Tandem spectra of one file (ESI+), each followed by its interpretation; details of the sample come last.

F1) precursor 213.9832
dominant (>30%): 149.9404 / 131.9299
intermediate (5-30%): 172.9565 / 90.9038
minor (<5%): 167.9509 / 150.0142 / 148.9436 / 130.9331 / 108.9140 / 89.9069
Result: Reads as inorganic or metal-containing ion. tR 470 s.

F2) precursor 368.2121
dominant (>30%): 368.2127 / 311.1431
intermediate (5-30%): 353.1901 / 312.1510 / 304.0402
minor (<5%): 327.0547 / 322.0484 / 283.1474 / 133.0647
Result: Tentative formulas, best first: C25H26N3+ (74% of fragment height). tR 468 s.

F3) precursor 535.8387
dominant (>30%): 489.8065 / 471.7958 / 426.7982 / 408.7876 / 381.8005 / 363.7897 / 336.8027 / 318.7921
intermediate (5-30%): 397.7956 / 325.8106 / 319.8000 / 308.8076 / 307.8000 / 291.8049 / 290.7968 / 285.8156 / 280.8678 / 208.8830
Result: Reads as inorganic or metal-containing ion. tR 469 s.

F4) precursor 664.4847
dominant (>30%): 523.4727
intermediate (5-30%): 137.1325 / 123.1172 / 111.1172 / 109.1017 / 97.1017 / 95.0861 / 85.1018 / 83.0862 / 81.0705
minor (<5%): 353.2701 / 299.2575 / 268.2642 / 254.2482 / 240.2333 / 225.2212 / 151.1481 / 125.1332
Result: Tentative formulas, best first: C35H70NO8S+ (100% of fragment height). By mass alone: 137.1325 C10H17+, 123.1172 C9H15+, 111.1172 C8H15+, 109.1017 C8H13+, 97.1017 C7H13+, 95.0861 C7H11+, 85.1018 C6H13+, 83.0862 C6H11+, 81.0705 C6H9+. tR 468 s.

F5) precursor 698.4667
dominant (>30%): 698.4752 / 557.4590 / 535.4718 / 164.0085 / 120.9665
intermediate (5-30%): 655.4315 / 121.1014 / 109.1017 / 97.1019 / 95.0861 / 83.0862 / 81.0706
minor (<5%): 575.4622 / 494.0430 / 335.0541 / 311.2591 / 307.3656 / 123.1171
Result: By mass alone: 121.1014 C9H13+, 109.1017 C8H13+, 97.1019 C7H13+, 95.0861 C7H11+, 83.0862 C6H11+, 81.0706 C6H9+. tR 473 s.

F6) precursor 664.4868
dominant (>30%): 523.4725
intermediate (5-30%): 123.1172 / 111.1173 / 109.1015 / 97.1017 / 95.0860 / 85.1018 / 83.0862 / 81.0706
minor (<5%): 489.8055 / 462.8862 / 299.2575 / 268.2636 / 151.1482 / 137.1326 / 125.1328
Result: By mass alone: 123.1172 C9H15+, 111.1173 C8H15+, 109.1015 C8H13+, 97.1017 C7H13+, 95.0860 C7H11+, 85.1018 C6H13+, 83.0862 C6H11+, 81.0706 C6H9+. tR 468 s.

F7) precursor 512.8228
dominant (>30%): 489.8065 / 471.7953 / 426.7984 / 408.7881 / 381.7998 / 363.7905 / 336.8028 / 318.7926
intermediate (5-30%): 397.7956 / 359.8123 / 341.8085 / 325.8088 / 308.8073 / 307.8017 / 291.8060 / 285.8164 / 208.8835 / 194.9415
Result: Reads as inorganic or metal-containing ion. tR 467 s.

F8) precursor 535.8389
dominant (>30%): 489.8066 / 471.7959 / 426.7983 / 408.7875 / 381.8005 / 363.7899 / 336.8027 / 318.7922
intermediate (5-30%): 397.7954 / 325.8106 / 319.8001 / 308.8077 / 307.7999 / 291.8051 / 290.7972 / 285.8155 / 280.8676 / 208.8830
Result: Reads as inorganic or metal-containing ion. tR 474 s.

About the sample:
Organism or sample type: Alteromonas
MS platform: Q Exactive
Extract: PPL SPE, acidified to pH 2
Medium: iron-supplemented medium
Genotype: wild type
Method: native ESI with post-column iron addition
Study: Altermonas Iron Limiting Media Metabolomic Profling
